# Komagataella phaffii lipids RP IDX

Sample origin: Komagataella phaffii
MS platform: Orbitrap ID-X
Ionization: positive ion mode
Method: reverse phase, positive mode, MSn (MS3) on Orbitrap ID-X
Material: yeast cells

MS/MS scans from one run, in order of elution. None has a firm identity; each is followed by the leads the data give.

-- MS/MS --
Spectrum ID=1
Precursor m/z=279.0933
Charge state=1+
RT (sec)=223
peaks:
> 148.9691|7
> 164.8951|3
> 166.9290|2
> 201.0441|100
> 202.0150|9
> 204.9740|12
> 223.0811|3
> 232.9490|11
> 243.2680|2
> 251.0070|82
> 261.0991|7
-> Ion formula probably C18H16OP+. Some main peaks are unassigned, so the spectrum may be mixed.

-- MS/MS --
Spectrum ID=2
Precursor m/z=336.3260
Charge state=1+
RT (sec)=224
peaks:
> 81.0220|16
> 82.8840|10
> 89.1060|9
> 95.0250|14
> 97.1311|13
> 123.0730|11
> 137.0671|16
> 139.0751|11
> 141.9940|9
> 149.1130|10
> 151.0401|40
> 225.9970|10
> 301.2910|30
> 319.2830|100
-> Ion formula probably C22H42NO+. A better scan would help confirm this. Some main peaks are unassigned, so the spectrum may be mixed.

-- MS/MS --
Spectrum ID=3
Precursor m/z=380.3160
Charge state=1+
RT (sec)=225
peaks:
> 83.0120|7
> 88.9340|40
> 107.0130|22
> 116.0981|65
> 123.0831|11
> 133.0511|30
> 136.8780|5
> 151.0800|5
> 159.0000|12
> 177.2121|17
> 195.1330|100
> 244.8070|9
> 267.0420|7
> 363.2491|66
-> Ion formula C23H42NO3+; adduct and structure open. A better scan would help confirm this.

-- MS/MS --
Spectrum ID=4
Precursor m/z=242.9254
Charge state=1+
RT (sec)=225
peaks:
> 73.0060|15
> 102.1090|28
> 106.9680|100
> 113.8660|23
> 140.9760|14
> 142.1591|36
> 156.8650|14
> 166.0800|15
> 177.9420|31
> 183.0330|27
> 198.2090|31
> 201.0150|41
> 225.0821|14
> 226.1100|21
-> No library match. Formula: undetermined.

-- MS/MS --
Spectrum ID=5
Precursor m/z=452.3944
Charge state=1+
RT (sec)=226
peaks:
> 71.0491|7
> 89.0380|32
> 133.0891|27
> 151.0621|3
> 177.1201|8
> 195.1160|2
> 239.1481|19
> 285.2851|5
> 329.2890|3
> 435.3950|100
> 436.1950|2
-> Ion formula C24H54NO6+; adduct and structure open. A better scan would help confirm this.

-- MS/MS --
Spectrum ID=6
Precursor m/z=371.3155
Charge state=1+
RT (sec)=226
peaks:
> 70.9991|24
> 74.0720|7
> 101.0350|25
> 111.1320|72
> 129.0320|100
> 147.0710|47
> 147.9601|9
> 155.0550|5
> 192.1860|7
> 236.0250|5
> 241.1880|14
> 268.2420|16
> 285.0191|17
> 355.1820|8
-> Ion formula C22H43O4+; adduct and structure open. A better scan would help confirm this. Some main peaks are unassigned, so the spectrum may be mixed.

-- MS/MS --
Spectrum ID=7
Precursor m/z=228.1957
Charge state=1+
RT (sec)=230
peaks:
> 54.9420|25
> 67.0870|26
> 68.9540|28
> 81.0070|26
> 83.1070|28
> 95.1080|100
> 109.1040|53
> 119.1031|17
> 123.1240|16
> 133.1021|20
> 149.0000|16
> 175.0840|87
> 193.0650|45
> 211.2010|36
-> Ion formula probably C13H26NO2+. Some main peaks are unassigned, so the spectrum may be mixed.

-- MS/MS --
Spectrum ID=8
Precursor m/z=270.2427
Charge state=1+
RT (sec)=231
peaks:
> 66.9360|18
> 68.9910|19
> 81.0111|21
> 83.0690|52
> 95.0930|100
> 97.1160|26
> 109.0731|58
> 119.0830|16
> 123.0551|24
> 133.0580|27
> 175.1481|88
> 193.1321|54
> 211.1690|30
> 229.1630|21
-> Ion formula probably C16H32NO2+. Some main peaks are unassigned, so the spectrum may be mixed.

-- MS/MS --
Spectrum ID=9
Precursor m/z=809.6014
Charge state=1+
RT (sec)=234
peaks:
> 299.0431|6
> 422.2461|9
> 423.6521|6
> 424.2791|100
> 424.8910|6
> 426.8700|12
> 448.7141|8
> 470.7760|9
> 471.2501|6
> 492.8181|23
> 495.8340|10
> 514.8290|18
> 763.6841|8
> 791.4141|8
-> Ion formula probably C42H86N2O10P+.

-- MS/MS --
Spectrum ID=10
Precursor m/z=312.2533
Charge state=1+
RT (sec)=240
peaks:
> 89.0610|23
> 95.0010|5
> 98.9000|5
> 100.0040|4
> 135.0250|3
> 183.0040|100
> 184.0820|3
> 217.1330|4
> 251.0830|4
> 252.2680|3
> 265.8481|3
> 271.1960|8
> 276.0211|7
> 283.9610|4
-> Ion formula probably C18H34NO3+. This ion alone may not settle the call.

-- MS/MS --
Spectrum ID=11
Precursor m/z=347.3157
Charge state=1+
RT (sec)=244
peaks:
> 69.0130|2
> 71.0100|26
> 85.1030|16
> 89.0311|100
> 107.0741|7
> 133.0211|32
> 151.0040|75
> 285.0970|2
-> Ion formula C20H43O4+; adduct and structure open. A better scan would help confirm this. Some main peaks are unassigned, so the spectrum may be mixed.

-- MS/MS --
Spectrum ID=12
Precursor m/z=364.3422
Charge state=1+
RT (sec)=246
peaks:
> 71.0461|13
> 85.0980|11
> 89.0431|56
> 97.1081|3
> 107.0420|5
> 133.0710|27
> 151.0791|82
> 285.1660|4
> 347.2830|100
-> Ion formula C20H46NO4+; adduct and structure open. A better scan would help confirm this. Some main peaks are unassigned, so the spectrum may be mixed.

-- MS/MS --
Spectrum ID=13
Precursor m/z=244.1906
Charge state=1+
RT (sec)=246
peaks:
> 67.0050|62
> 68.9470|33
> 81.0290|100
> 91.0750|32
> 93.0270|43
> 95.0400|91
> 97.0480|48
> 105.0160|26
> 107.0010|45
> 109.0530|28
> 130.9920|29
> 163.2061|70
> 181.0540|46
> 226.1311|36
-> Ion formula C13H26NO3+; adduct and structure open. A better scan would help confirm this. Some main peaks are unassigned, so the spectrum may be mixed.

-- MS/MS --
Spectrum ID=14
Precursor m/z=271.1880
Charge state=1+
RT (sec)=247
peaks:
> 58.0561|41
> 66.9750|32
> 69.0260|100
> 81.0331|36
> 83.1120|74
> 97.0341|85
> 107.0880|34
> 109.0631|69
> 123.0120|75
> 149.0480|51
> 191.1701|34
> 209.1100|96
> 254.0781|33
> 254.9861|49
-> Ion formula C13H28NaO4+; adduct and structure open. This ion alone may not settle the call. Some main peaks are unassigned, so the spectrum may be mixed.

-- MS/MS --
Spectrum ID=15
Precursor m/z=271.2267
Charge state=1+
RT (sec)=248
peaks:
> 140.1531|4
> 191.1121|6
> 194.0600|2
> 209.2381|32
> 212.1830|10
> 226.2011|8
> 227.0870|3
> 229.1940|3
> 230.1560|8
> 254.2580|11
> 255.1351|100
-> Ion formula C16H31O3+; adduct and structure open. A better scan would help confirm this. Some main peaks are unassigned, so the spectrum may be mixed.

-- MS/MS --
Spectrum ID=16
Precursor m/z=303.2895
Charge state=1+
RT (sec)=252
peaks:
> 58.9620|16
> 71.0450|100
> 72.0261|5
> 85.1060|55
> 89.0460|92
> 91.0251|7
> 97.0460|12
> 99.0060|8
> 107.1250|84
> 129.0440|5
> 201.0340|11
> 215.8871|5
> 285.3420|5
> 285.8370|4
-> Ion formula C18H39O3+; adduct and structure open. A better scan would help confirm this. Some main peaks are unassigned, so the spectrum may be mixed.

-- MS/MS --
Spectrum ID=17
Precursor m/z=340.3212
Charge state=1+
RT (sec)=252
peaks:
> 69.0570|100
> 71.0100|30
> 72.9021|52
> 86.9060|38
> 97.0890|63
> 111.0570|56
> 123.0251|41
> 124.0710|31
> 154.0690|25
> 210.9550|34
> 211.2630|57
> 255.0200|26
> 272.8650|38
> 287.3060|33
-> Ion formula probably C21H42NO2+.

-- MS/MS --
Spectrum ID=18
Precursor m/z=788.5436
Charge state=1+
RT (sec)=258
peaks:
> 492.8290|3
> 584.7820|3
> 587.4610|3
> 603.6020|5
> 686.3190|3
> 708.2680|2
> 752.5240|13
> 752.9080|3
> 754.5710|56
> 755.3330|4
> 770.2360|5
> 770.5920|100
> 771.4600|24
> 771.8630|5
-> Ion formula probably C42H79NO10P+. Some main peaks are unassigned, so the spectrum may be mixed.

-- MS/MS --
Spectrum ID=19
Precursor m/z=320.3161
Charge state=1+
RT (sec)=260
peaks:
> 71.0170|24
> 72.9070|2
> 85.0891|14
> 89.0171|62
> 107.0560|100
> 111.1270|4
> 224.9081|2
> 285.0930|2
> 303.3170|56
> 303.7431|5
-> Ion formula C18H42NO3+; adduct and structure open. A better scan would help confirm this. Some main peaks are unassigned, so the spectrum may be mixed.

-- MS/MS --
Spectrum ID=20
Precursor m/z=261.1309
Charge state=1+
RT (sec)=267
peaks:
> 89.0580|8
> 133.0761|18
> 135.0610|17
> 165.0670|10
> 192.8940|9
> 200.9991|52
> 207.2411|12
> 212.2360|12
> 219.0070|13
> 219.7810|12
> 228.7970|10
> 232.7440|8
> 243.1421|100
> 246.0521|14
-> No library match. Formula: undetermined. Low-mass fragments fit 133.0761 C8H9N2+.

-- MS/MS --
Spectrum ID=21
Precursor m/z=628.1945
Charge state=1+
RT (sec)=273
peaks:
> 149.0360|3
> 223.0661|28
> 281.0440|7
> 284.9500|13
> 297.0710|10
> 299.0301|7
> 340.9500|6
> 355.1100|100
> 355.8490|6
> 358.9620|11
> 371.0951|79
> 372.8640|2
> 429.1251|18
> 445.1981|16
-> Likely siloxane background ion. A better scan would help confirm this. Estimated probability 0.93.

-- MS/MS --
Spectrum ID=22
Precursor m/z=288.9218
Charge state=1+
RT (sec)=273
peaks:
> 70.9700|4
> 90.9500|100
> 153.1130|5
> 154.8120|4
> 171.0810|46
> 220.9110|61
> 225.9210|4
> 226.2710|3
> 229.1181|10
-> Likely inorganic or metal-containing ion. Estimated probability 0.65.

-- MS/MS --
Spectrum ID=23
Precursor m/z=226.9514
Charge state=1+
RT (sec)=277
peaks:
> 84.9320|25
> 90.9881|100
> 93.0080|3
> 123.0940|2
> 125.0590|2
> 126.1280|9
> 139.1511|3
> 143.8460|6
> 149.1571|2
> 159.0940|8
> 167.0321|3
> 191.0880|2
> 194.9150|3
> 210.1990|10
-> Probably not a sample metabolite as such: salt cluster ion, C3H3O6Na4+. A better scan would help confirm this. Estimated probability 0.95.

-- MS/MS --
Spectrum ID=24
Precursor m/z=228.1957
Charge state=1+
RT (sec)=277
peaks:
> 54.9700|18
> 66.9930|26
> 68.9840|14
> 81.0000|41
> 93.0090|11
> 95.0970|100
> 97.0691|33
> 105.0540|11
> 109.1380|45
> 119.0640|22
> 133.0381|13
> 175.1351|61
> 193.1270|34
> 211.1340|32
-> Ion formula probably C13H26NO2+. Some main peaks are unassigned, so the spectrum may be mixed.

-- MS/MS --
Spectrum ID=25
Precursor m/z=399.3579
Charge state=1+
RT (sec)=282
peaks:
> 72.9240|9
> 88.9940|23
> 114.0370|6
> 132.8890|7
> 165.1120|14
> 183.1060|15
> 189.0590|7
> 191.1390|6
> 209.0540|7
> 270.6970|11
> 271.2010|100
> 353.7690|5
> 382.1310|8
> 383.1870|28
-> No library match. Candidate ion formulas, none certain: C23H47N2O3+, score 0.10. Low-mass fragments fit 165.1120 C7H17O4+.

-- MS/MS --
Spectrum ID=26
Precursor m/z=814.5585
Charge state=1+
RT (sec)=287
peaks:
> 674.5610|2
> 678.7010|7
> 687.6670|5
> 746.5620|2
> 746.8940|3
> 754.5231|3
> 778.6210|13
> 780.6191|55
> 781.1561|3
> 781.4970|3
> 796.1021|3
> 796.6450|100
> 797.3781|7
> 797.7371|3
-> Ion formula probably C44H81NO10P+. A better scan would help confirm this. Some main peaks are unassigned, so the spectrum may be mixed.

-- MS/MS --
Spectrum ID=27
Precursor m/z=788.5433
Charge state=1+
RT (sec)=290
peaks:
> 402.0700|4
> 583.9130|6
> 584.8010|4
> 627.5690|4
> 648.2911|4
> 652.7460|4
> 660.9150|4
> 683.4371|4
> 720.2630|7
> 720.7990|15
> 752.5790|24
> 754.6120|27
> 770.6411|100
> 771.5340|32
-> Ion formula C42H79NO10P+; adduct and structure open. A better scan would help confirm this. Some main peaks are unassigned, so the spectrum may be mixed.

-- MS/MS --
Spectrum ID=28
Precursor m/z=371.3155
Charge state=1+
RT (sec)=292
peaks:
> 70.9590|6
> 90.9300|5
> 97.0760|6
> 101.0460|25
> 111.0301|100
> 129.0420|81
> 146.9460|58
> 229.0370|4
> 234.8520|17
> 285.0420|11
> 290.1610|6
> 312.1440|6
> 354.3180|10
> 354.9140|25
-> Ion formula probably C22H43O4+. This ion alone may not settle the call. Some main peaks are unassigned, so the spectrum may be mixed.

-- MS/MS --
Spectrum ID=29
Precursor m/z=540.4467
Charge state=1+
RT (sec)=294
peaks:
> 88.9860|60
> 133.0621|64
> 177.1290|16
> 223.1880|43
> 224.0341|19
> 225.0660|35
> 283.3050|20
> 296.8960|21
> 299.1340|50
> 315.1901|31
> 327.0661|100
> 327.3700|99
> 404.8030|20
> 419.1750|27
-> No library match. Formula: undetermined.
